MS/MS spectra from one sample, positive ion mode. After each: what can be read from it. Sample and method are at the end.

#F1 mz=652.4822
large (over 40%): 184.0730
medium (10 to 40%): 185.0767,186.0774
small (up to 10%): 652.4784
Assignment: Tentative composition C34H69NO8P+. The selected precursor is its M+2 isotope peak. Elutes at 2166 s.

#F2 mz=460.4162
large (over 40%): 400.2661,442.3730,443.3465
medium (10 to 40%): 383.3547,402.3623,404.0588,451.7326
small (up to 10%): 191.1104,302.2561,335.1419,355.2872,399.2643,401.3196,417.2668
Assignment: Tentative composition C30H54NO2+. A better scan would help confirm this. Some main peaks are unassigned, so the spectrum may be mixed. Elutes at 2068 s.

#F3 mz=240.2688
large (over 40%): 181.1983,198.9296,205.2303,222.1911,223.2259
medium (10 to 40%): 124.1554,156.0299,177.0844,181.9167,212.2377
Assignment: Neutral losses: C2H4 to 212.2377. Elutes at 1048 s.

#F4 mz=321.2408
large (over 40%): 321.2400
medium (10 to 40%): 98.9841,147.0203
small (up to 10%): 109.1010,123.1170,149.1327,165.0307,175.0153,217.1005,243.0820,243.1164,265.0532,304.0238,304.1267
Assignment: Tentative composition C18H34NaO3+. This spectrum alone may not be enough to confirm it. Elutes at 887 s.

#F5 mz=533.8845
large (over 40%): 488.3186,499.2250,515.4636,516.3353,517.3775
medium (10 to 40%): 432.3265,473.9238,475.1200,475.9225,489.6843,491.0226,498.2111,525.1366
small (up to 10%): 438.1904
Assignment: Likely inorganic or metal-containing ion. A better scan would help confirm this. Elutes at 392 s.

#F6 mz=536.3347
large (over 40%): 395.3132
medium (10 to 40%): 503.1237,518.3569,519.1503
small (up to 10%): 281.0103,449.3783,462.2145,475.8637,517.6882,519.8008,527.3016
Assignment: Tentative composition C26H51NO8P+. Likely class: Glycerophospholipids. Elutes at 1404 s.
Peak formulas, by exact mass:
  395.3132 = C24H43O4+ (C2H8NO4P lost)

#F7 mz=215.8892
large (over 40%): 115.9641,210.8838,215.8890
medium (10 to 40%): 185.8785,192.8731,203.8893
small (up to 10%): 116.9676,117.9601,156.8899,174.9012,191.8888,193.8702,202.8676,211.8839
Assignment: Likely inorganic or metal-containing ion. Elutes at 121 s.

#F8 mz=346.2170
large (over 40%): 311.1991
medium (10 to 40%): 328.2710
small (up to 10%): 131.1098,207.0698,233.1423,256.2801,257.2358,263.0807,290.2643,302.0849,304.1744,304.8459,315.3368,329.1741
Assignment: Tentative composition C24H28NO+. A better scan would help confirm this. Some main peaks are unassigned, so the spectrum may be mixed. Elutes at 932 s.

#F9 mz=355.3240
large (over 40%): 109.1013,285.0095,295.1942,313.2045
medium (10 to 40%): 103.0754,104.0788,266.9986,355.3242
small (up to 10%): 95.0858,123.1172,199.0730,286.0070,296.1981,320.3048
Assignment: Low-mass fragments fit 123.1172 C9H15+, 109.1013 C8H13+, 95.0858 C7H11+. Elutes at 1365 s.

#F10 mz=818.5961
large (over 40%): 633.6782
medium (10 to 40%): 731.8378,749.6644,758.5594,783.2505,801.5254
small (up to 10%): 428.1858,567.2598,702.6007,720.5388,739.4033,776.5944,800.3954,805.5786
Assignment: Tentative composition C44H85NO10P+. A better scan would help confirm this. Some main peaks are unassigned, so the spectrum may be mixed. Elutes at 570 s.

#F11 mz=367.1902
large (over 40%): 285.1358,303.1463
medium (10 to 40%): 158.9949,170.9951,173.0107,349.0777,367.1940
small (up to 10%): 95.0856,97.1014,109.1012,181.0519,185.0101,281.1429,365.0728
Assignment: Low-mass fragments fit 109.1012 C8H13+, 97.1014 C7H13+, 95.0856 C7H11+. Elutes at 1097 s.

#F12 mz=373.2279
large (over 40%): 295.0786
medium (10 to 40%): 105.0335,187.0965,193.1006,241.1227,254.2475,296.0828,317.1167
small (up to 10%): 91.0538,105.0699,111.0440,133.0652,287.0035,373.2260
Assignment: Low-mass fragments fit 105.0699 C8H9+, 91.0538 C7H7+. Elutes at 945 s.

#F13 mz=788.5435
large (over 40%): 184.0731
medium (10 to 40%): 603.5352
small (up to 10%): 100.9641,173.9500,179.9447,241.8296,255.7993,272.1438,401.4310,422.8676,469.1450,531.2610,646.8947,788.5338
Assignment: Tentative composition C42H79NO10P+. Likely class: Glycerophospholipids. Elutes at 739 s.
Peak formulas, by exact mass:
  184.0731 = C5H15NO4P+
  272.1438 = C20H18N+
  603.5352 = C39H71O4+ (C3H8NO6P lost)

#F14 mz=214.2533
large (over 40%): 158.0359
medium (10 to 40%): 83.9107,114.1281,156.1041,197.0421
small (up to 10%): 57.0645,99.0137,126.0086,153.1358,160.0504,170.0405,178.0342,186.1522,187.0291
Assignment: Tentative composition C14H32N+. Some main peaks are unassigned, so the spectrum may be mixed. Elutes at 1115 s.

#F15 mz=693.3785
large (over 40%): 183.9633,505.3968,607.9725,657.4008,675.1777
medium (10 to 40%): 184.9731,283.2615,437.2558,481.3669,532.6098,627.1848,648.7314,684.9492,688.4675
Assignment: Neutral losses: HCl to 657.4008. Elutes at 1611 s.

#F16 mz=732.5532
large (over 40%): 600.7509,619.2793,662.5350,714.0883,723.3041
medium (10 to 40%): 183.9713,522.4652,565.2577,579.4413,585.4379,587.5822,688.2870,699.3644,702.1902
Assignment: Tentative composition C40H79NO8P+. Elutes at 1991 s.

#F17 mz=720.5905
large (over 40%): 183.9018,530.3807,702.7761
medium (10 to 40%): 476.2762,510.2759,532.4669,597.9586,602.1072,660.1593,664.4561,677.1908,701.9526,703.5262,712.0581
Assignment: Tentative composition C40H83NO7P+. Elutes at 1490 s.

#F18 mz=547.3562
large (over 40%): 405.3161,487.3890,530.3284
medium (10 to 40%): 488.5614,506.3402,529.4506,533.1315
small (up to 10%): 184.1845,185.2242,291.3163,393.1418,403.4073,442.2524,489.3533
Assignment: Neutral losses: NH3 to 530.3284. Formula candidates: C31H51N2O4S+, score 0.54. Under C31H51N2O4S+: assigned ions: 530.3284 C31H48NO4S+, 489.3533 C29H49N2O2S+, 487.3890 C30H51N2O3+. Elutes at 812 s.

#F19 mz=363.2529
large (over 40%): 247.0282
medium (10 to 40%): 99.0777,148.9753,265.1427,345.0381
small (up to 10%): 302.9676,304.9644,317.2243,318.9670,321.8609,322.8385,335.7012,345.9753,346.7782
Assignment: Tentative composition C22H35O4+. Some main peaks are unassigned, so the spectrum may be mixed. Elutes at 145 s.

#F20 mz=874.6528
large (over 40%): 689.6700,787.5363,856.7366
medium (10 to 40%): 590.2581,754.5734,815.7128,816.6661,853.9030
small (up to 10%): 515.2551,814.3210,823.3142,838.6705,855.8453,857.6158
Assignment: Tentative composition C48H93NO10P+. A better scan would help confirm this. Elutes at 1705 s.

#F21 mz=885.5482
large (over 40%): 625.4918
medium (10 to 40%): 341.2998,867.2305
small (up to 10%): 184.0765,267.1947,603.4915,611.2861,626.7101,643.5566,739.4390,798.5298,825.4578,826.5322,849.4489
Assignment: A weak lead: PI 38:5, C47H81O13P, [M+H]+. A better scan would help confirm this. Elutes at 2056 s.

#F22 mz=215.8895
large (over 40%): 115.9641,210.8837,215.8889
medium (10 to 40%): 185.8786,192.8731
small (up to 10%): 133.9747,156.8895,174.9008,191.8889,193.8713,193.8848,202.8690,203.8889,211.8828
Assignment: Likely inorganic or metal-containing ion. Elutes at 50 s.

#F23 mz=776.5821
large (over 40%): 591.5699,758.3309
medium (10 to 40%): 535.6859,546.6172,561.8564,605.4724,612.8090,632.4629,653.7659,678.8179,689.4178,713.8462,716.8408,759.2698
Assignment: A weak lead: PS O-36:1, C42H82NO9P, [M+H]+. Elutes at 470 s.

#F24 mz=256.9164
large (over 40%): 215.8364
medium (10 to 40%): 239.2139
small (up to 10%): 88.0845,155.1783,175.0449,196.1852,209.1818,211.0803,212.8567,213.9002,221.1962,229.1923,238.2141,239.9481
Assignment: Likely inorganic or metal-containing ion. A better scan would help confirm this. Elutes at 112 s.

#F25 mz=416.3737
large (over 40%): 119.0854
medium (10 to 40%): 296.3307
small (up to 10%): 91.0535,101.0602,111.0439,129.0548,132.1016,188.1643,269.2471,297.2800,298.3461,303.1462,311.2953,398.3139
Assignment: Tentative composition C24H50NO4+. A better scan would help confirm this. Elutes at 1846 s.
Peak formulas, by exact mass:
  119.0854 = C9H11+
  132.1016 = C6H14NO2+
  269.2471 = C17H33O2+ (C7H17NO2 lost)
  296.3307 = C20H42N+ (C4H8O4 lost)

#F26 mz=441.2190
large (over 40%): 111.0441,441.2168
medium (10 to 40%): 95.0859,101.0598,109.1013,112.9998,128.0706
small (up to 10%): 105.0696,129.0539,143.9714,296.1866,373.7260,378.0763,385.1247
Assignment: Low-mass fragments fit 109.1013 C8H13+, 105.0696 C8H9+, 95.0859 C7H11+. Elutes at 1314 s.

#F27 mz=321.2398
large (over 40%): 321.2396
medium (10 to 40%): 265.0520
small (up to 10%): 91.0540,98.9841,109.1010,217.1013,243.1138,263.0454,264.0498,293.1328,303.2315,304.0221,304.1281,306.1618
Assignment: Tentative composition C18H34NaO3+. This spectrum alone may not be enough to confirm it. Elutes at 791 s.

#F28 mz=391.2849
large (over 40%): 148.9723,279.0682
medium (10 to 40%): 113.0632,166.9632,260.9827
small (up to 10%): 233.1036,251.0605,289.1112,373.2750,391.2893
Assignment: Tentative composition C24H39O4+. Some main peaks are unassigned, so the spectrum may be mixed. Elutes at 1871 s.

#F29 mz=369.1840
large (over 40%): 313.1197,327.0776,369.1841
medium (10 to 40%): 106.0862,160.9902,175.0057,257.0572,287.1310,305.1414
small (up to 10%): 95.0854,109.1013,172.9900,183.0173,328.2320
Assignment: Low-mass fragments fit 109.1013 C8H13+, 106.0862 C4H12NO2+, 95.0854 C7H11+. Elutes at 1126 s.

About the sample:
Sample origin: Homo sapiens
MS platform: LTQ Orbitrap Velos
Preparation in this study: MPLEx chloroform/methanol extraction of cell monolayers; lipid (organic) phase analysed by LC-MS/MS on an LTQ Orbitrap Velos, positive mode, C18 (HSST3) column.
Run details: extract: MPLEx chloroform/methanol, organic phase (lipids); treatment: pandemic H1N1 influenza virus (Cal04); material: cultured lung cells, lipid extract; time: 12 h; strain: Calu-3; method: lipidomics LC-MS/MS, positive mode, C18 column, LTQ Orbitrap Velos
Study: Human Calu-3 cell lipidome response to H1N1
